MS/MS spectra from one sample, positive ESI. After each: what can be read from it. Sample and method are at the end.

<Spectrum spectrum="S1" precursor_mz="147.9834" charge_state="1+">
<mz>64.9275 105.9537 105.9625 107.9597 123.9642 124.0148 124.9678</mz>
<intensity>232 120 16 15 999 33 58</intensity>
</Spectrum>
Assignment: Reads as inorganic or metal-containing ion. (p = 0.80). It comes off at 6.1 min.

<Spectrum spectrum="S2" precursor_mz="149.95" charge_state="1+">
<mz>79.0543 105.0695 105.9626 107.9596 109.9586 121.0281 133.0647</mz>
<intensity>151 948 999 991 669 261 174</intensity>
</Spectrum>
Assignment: Reads as inorganic or metal-containing ion. (p = 0.80). It comes off at 6.1 min.

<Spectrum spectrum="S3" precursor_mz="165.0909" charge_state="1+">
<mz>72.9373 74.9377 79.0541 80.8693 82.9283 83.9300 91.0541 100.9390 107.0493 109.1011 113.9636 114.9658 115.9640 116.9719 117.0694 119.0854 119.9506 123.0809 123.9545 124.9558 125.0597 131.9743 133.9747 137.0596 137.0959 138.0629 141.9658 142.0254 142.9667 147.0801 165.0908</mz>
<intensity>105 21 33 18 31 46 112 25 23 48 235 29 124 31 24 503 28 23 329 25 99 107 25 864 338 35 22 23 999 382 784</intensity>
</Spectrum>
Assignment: Unknown. It comes off at 6.1 min.

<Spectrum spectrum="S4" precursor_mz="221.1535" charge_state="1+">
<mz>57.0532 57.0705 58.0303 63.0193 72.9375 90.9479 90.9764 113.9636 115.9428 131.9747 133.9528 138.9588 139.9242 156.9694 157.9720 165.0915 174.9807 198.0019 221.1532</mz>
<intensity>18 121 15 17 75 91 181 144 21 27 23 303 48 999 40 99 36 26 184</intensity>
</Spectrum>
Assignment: No annotation. It comes off at 6.1 min.

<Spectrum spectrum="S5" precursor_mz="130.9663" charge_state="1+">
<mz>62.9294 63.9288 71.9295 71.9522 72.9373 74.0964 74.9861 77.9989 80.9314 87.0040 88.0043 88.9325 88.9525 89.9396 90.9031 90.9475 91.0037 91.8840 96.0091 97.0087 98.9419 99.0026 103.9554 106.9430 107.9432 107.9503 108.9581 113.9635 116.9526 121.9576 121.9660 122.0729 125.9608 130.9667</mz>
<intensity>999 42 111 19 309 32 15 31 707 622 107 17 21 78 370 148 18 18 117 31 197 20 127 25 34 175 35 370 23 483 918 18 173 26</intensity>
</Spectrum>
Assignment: Reads as inorganic or metal-containing ion. (p = 0.80). It comes off at 6.1 min.

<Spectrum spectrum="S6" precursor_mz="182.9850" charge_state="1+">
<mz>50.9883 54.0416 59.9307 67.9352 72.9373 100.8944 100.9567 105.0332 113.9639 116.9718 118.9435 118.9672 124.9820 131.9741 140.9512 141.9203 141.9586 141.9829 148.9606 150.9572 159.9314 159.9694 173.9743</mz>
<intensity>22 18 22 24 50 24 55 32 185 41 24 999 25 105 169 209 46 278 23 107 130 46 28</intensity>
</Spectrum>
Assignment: Reads as inorganic or metal-containing ion. (p = 0.80). It comes off at 6.1 min.

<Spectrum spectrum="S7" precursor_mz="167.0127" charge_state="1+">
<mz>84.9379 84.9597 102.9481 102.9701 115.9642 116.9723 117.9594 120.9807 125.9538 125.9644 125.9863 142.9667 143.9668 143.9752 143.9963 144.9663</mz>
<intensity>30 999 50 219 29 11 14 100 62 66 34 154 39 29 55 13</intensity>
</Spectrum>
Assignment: Reads as inorganic or metal-containing ion. (p = 0.80). It comes off at 6.2 min.

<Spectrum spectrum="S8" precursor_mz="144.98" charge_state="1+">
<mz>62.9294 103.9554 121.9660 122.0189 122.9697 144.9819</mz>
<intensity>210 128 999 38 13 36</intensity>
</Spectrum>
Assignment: Reads as inorganic or metal-containing ion. A better scan would help confirm this. (p = 0.78). It comes off at 6.2 min.

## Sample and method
Mass spectrometer: Q Exactive
Study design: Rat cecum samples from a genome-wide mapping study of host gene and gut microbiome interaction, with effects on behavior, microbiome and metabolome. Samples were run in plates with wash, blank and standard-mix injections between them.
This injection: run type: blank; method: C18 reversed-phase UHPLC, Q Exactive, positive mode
Project: SEED - Rat Cecum
